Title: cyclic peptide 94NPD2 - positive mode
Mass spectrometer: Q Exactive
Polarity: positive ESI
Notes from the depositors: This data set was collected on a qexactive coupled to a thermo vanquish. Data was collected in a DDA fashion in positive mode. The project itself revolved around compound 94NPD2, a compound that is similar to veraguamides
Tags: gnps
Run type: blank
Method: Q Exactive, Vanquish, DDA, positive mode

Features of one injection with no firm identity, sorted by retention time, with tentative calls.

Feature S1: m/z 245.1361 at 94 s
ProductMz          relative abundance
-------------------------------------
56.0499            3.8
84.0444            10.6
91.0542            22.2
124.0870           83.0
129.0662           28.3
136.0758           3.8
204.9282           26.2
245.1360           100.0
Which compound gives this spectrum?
Ion C10H22NaO5+, likely [M+Na]+ of C10H22O5; structure open. Another ion of the same compound would help confirm this.

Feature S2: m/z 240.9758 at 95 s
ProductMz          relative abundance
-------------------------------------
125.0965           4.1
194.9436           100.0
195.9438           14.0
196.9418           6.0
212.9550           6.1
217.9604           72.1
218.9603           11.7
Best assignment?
Reads as inorganic or metal-containing ion.

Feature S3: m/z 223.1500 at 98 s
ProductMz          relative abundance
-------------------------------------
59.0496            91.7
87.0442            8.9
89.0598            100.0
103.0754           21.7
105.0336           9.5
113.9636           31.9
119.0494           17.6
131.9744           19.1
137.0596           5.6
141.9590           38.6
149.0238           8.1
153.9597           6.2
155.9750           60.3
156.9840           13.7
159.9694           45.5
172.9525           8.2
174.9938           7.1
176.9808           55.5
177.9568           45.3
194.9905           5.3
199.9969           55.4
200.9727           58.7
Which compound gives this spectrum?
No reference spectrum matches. Formula: undetermined. Small ions: 59.0496 C3H7O+.

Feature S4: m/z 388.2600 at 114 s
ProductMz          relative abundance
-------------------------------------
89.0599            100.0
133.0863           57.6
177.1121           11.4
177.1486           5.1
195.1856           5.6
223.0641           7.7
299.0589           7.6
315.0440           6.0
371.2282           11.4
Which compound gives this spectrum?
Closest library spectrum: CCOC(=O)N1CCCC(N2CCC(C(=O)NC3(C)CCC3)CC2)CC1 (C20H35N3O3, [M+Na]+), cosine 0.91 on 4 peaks; too weak to name it. Formula: undetermined. Small ions: 89.0599 C4H9O2+.

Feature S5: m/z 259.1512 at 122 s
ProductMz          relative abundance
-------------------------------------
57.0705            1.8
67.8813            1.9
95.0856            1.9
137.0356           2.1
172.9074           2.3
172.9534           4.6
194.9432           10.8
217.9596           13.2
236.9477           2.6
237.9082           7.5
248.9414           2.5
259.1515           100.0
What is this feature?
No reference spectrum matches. Formula: undetermined. Small ions: 95.0856 C7H11+, 57.0705 C4H9+.

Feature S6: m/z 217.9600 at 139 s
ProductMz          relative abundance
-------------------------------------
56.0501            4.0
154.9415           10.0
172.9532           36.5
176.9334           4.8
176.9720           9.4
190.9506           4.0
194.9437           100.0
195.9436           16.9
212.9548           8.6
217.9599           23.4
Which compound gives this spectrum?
Reads as inorganic or metal-containing ion.

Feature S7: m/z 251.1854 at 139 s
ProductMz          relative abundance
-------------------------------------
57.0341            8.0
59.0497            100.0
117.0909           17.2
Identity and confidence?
[M+H]+ of C12H26O5; best candidate, uncertain: Tetrapropylene glycol, CC(O)COC(C)COC(C)COC(C)CO. Likely class: Organooxygen compounds.
Structure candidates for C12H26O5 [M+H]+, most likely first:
  Tetrapropylene glycol, CC(O)COC(C)COC(C)COC(C)CO 0.52
  CC(O)COCC(C)OC(C)COCC(C)O 0.07
  1-[2-[2-(2-hydroxypropoxy)propoxy]propoxy]propan-2-ol, CC(O)COCC(C)OCC(C)OCC(C)O 0.06
  3-[3-[3-(3-hydroxypropoxy)propoxy]propoxy]propan-1-ol, OCCCOCCCOCCCOCCCO 0.04
  none of these 0.31

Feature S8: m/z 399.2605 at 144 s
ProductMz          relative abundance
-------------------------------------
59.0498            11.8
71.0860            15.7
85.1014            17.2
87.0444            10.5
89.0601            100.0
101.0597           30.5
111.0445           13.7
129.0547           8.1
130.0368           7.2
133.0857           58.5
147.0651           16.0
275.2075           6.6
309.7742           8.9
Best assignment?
Ion formula probably C18H39O9+.
Structure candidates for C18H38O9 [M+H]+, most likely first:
  CC(O)COC(C)COCCOCCOCCOCCOCCOCCO (in silico) 0.06
  COCCOCCOCCOCCOCCOCCOCCOCCOC 0.06
  none of these 0.88

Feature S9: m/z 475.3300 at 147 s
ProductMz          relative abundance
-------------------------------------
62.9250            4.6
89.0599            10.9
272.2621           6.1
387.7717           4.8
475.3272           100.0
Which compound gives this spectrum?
The ion is C24H44N4NaO4+. Another ion of the same compound would help confirm this.

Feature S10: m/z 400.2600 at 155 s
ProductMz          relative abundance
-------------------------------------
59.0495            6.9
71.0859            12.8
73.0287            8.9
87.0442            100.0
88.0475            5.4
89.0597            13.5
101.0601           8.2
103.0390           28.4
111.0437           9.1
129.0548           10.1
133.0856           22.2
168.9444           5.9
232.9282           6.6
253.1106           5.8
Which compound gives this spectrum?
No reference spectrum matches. Formula: undetermined. Small ions: 103.0390 C4H7O3+, 89.0597 C4H9O2+, 87.0442 C4H7O2+.

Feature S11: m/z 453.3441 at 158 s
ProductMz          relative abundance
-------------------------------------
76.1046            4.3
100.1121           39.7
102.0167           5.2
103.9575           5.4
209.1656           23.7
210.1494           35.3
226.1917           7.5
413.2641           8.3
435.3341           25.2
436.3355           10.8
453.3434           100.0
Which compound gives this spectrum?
Assigned ions: 435.3341 C24H43N4O3+, 210.1494 C12H20NO2+, 100.1121 C6H14N+. Ion formula probably C24H45N4O4+.

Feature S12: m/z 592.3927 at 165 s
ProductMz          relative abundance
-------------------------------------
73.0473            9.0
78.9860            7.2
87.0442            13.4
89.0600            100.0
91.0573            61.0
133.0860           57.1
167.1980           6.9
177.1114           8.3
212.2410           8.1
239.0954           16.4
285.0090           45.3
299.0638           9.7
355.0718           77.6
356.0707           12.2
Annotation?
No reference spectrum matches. Formula: undetermined. Small ions: 89.0600 C4H9O2+, 87.0442 C4H7O2+.

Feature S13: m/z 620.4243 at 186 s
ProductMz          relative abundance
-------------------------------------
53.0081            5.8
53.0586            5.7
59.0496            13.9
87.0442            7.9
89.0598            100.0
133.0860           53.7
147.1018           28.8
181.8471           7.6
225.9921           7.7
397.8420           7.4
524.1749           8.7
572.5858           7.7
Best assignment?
Ion C28H62NO13+, likely [M+NH4]+ of C28H58O13; structure open. Likely class: Organooxygen compounds.
Structure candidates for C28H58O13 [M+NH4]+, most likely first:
  COCCOCCOCCOCCOCCOCCOCCOCCOCCOCCOCCOCCOC(C)C 0.10
  none of these 0.90

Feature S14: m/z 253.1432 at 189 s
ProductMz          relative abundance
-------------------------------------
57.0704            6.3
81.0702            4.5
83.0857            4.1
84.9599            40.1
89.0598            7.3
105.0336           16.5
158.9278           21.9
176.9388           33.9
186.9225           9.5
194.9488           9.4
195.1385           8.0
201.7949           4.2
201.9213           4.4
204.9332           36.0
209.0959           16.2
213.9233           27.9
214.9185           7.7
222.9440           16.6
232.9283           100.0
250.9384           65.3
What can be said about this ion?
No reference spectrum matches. Formula: undetermined. Small ions: 89.0598 C4H9O2+, 57.0704 C4H9+.

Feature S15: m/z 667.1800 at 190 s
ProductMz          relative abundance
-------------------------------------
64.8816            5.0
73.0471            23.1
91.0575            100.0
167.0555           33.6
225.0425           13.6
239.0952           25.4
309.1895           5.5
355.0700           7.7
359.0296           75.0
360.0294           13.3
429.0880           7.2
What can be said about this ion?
Reads as siloxane background ion.

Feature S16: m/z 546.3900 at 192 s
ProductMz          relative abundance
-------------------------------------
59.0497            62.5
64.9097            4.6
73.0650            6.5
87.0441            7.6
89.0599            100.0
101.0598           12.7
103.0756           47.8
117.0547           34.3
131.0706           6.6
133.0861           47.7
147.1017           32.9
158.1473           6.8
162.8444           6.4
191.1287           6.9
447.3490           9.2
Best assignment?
Fragments: 103.0756 C5H11O2+, 89.0599 C4H9O2+, 59.0497 C3H7O+. Ion formula probably C25H56NO11+.
Structure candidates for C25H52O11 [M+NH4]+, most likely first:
  CCCCOCCOCCOCCOCCOCCOCCOCCOCCOCCOCCOC 0.24
  none of these 0.76

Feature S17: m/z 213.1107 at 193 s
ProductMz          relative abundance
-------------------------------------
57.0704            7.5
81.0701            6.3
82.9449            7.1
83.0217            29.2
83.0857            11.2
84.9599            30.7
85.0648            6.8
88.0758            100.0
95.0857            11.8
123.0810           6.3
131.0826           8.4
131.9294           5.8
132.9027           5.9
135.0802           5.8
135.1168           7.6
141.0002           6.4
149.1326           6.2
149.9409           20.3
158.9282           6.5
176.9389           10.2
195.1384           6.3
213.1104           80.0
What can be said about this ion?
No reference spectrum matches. Formula: undetermined. Small ions: 95.0857 C7H11+, 88.0758 C4H10NO+, 83.0857 C6H11+.

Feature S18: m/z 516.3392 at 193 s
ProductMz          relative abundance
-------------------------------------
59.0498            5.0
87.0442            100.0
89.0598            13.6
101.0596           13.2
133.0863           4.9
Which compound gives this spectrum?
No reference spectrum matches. Formula candidates: C23H50NO11+ (score 0.11, explains 81%). Small ions: 89.0598 C4H9O2+, 87.0442 C4H7O2+.

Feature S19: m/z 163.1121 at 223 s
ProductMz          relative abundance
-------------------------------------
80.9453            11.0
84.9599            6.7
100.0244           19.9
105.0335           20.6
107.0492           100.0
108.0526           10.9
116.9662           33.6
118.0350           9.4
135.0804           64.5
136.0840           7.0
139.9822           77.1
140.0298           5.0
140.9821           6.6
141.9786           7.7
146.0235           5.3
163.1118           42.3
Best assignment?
Ion C11H15O+, likely [M+H]+ of C11H14O; structure open.

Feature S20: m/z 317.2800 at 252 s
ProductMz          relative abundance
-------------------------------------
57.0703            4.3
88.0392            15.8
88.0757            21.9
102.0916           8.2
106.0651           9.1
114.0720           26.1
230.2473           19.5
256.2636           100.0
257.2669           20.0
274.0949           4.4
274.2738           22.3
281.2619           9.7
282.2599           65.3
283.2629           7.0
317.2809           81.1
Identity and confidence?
The ion is C17H37N2O3+. This scan alone may not settle the call.
Structure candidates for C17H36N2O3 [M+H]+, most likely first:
  CCCCCCCCCCCCN(CCO)CCOC(N)=O (in silico) 0.10
  none of these 0.90

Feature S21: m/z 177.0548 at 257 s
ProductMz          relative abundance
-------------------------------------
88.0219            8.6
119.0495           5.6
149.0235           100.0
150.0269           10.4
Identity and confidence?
Ion formula probably C10H9O3+. May be an in-source fragment.

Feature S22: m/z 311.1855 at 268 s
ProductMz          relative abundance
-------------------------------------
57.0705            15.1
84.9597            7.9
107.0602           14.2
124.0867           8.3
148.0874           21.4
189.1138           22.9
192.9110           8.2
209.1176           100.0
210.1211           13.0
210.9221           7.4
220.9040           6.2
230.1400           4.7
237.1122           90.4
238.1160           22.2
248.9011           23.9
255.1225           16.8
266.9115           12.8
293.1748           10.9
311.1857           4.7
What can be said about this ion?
Ion formula probably C17H27O5+.
